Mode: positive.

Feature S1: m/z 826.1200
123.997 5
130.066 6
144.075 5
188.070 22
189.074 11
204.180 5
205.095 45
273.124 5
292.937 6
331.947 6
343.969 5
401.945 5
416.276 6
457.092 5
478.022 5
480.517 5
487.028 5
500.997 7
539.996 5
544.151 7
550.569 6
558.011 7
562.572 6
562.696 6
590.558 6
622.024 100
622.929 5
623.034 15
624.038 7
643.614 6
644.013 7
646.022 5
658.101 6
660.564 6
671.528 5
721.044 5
Neutral losses: C8H13NO5 to 623.034. Fragments with one fitting formula: 130.066 C9H8N+. Retention 0.9 min.

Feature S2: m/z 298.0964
85.099 9
97.026 11
115.018 6
127.040 7 C6H7O3+
127.143 7
136.062 100 C5H6N5+
140.068 9
145.033 7 C6H9O2S+
156.081 5
181.107 11 C8H13N4O+
183.076 9 C8H11N2O3+
204.015 9
233.045 5
239.010 7
241.242 5
256.088 10
256.959 7
266.927 9
268.982 7
277.864 7
279.062 11
279.194 7
298.100 28 precursor
Tentatively 5'-methylthioadenosine, CSCC1OC(n2cnc3c(N)ncnc32)C(O)C1O or a related isomer (C11H15N5O3S, [M+H]+). Confidence 0.56. Retention 1.0 min.
Structure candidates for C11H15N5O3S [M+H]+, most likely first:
5'-methylthioadenosine, CSCC1OC(n2cnc3c(N)ncnc32)C(O)C1O (34%)
CSC1C(O)C(CO)OC1n1cnc2c(N)ncnc21 (10%)
CC1(n2cnc3c(N)ncnc32)OC(CO)C(O)C1S (4%)
none of these (52%)

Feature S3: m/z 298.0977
83.087 8 C6H11+
95.084 10 C7H11+
110.070 5 C5H8N3+
121.095 5
130.061 4 C4H8N3O2+
131.989 7
136.061 100 C5H6N5+
137.060 9 C8H9O2+
142.053 6
186.929 4
193.017 5 C7H5N4OS+
214.917 8
237.012 6
237.035 5 C10H9N2O3S+ (loss of CH7N3)
240.233 5
242.942 8
254.036 7 C8H8N5O3S+ (loss of C3H8)
268.928 6
270.939 5
271.036 5
274.095 5
276.020 6
278.161 4
284.991 5
294.962 5
298.098 40 precursor
Tentatively 5'-methylthioadenosine, CSCC1OC(n2cnc3c(N)ncnc32)C(O)C1O or a related isomer (C11H15N5O3S, [M+H]+). A better scan would help confirm this. Confidence 0.54. Retention 1.0 min.
Structure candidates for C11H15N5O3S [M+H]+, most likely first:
5'-methylthioadenosine, CSCC1OC(n2cnc3c(N)ncnc32)C(O)C1O (25%)
CC1(n2cnc3c(N)ncnc32)OC(CO)C(O)C1S (3%)
none of these (72%)

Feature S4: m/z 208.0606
107.017 5
107.047 4
125.988 9
126.030 5
134.059 4 C8H8NO+ (loss of C2H2O3)
162.055 100 C9H8NO2+ (loss of CH2O2)
163.057 10
190.049 22 C10H8NO3+ (loss of H2O)
203.020 4
204.052 5
208.058 15 precursor
Likely formula C10H9NO4 ([M+H]+, ion C10H10NO4+). A better scan would help confirm this. Confidence 0.92. Retention 1.5 min.
Structure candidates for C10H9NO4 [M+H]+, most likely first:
2-(6-hydroxy-2-oxo-1,3-dihydroindol-3-yl)acetic acid, O=C(O)CC1C(=O)Nc2cc(O)ccc21 (15%)
2-(5-hydroxy-2-oxo-1,3-dihydroindol-3-yl)acetic acid, O=C(O)CC1C(=O)Nc2ccc(O)cc21 (in silico) (6%)
none of these (79%)

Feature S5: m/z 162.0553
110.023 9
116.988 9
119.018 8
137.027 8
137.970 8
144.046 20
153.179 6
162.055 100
Tentative composition C9H8NO2+. May be an in-source fragment. Retention 1.5 min.

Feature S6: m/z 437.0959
162.054 5 C9H8NO2+
178.095 5
209.070 7
230.043 100
231.046 10
238.036 7 C10H8NO6+
240.077 4 C16H11NNa+
243.049 4
256.049 5
266.055 4
300.038 7
300.218 6
304.033 5
318.115 5
335.955 5
337.114 7 C17H18N2NaO4+ (loss of C3O4)
367.079 6
411.078 5
430.976 4
Tentative composition C20H18N2NaO8+. A better scan would help confirm this. Confidence 0.84. Retention 1.6 min.

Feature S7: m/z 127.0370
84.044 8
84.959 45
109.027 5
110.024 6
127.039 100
Reads as inorganic or metal-containing ion. A better scan would help confirm this. Confidence 0.78. Retention 1.6 min.

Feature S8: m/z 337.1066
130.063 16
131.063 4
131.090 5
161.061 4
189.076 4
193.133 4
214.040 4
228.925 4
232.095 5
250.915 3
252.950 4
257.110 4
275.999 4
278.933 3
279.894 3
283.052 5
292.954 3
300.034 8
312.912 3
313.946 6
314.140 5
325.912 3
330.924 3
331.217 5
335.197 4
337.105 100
Tentative composition C18H18NaO5+. This ion alone may not settle the call. Retention 1.7 min.

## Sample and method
Organism: Homo sapiens
Instrument: impact
Material: feces
Extract: ethanol-water (9:1)
Method: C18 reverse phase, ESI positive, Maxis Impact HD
Clinical group: healthy
Time: day 12
Data set: Malawi Legume Study
Keywords: Stool, metabolomics
Accession: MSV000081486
